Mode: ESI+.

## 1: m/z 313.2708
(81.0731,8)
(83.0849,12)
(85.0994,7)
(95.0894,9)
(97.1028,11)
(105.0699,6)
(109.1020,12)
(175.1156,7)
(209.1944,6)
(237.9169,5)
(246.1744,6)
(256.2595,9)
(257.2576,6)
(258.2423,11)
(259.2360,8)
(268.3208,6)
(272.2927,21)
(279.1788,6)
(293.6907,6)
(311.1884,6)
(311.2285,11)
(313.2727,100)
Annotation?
Tentative composition C19H37O3+. This scan alone may not settle the call. Retention 547 s.

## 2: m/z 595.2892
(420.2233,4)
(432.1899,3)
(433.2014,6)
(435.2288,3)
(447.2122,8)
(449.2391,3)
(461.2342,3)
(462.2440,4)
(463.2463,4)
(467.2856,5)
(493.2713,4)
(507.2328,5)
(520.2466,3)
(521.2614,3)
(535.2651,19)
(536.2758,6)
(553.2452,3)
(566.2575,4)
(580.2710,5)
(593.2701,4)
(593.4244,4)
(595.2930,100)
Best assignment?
Neutral losses: C2H4O2 to 535.2651, C5H8O4 to 463.2463. Retention 548 s.

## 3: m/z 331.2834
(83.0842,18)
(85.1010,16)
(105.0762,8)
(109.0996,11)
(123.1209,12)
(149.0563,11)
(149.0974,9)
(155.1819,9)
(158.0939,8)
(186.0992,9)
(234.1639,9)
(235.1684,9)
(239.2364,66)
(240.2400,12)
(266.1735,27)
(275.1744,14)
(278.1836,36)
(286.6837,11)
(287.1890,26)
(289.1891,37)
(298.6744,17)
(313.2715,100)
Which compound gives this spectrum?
C19H39O4+; most likely C19H38O4 as [M+H]+. No structure assigned. Confidence 0.71. Retention 549 s.
Peaks:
- 83.0842 = C6H11+
- 85.1010 = C6H13+
- 109.0996 = C8H13+
- 239.2364 = C16H31O+ (loss of C3H8O3)
- 313.2715 = C19H37O3+ (loss of H2O)

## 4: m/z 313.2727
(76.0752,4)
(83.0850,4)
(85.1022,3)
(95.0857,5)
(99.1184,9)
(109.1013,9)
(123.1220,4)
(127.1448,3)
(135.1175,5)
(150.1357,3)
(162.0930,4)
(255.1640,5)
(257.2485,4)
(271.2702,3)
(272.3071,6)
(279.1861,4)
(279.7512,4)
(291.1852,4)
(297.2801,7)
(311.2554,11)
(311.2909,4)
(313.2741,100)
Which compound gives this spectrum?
Tentative composition C19H37O3+. Retention 549 s.

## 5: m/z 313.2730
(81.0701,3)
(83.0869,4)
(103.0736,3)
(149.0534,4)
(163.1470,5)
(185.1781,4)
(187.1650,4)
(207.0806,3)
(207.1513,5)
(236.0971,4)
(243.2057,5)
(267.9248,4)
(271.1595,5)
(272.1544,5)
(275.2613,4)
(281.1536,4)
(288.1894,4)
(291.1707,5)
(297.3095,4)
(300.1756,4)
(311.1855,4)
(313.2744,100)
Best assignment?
Tentative composition C19H37O3+. Retention 550 s.

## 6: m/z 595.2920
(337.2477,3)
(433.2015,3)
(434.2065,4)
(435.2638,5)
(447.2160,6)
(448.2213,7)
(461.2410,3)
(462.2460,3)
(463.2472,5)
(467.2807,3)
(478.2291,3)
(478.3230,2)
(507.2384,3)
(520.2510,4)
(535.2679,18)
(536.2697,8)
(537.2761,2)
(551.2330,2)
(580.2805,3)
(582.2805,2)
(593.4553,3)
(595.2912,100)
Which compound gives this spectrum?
Neutral losses: C2H4O2 to 535.2679, C5H8O4 to 463.2472. Retention 550 s.

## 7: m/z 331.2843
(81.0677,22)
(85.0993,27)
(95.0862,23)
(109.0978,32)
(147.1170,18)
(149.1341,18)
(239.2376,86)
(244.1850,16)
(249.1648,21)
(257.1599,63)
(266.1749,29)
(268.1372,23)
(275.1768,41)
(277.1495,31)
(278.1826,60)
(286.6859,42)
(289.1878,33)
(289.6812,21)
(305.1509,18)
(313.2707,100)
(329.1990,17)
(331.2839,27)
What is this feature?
Tentatively the lipid MG 16:0 (C19H38O4, [M+H]+). Much of the strong signal is not assigned to this ion. Retention 551 s.

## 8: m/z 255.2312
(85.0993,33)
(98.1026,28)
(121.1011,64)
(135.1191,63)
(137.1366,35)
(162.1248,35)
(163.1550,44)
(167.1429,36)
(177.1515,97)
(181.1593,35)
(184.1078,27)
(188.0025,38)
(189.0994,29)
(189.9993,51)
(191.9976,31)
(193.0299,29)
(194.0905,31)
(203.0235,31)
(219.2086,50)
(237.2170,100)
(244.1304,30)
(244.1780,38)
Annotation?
Composition C16H31O2+; not identified further. Retention 551 s.

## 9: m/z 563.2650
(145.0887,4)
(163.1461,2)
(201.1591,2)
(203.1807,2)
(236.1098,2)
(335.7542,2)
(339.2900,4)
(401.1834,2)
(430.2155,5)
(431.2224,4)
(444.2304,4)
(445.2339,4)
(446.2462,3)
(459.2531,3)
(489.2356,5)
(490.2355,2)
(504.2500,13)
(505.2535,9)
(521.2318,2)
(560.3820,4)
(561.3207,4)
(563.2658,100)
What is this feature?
Tentative composition C34H35N4O4+. Retention 551 s.

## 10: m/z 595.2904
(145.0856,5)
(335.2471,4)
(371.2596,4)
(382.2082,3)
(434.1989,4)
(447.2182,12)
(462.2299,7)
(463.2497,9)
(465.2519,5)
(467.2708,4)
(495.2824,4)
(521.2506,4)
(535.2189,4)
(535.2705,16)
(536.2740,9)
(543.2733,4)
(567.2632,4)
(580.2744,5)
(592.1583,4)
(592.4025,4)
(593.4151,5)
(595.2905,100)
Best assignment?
Neutral losses: C2H4O2 to 535.2705, C5H8O4 to 463.2497. Retention 552 s.

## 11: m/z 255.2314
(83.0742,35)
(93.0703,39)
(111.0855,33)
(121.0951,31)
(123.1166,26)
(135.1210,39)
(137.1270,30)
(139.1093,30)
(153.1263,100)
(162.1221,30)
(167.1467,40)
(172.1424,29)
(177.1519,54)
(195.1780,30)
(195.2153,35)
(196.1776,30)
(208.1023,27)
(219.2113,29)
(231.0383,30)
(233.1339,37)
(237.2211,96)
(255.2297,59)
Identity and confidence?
Composition C16H31O2+; not identified further. Retention 552 s.

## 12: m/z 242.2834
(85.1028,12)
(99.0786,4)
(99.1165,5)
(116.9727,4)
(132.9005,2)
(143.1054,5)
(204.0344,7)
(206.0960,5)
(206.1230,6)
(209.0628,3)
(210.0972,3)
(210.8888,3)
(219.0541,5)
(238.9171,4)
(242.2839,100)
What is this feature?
Tentative composition C16H36N+. Retention 553 s.

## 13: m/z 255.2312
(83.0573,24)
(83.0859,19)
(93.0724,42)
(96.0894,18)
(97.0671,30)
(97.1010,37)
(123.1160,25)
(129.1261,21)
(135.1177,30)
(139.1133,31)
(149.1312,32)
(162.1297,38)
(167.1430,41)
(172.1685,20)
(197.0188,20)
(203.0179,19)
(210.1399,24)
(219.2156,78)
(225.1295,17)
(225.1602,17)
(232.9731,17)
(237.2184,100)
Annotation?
Composition C16H31O2+; not identified further. Much of the strong signal is not assigned to this ion. Retention 553 s.

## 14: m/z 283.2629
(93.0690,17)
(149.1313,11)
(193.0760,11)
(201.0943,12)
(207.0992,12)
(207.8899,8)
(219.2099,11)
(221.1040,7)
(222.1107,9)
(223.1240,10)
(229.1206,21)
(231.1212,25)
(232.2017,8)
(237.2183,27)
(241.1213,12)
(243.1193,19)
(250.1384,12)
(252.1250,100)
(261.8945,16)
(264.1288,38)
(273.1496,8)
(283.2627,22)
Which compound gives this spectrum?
Tentative composition C18H35O2+. Much of the strong signal is not assigned to this ion. Retention 554 s.

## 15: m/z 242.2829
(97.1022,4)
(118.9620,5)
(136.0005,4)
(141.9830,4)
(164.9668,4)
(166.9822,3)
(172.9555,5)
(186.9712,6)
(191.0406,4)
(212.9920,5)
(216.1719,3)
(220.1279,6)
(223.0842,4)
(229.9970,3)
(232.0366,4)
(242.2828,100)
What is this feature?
Composition C16H36N+; not identified further. This scan alone may not settle the call. Retention 554 s.

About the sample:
Organism: Mus musculus
Acquired on: Bruker impact HD (Q-TOF)
Preparation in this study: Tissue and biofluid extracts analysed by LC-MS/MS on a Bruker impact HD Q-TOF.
Treatment: saline (vehicle control)
Material: feces
Time: embryonic day 17.5
Title: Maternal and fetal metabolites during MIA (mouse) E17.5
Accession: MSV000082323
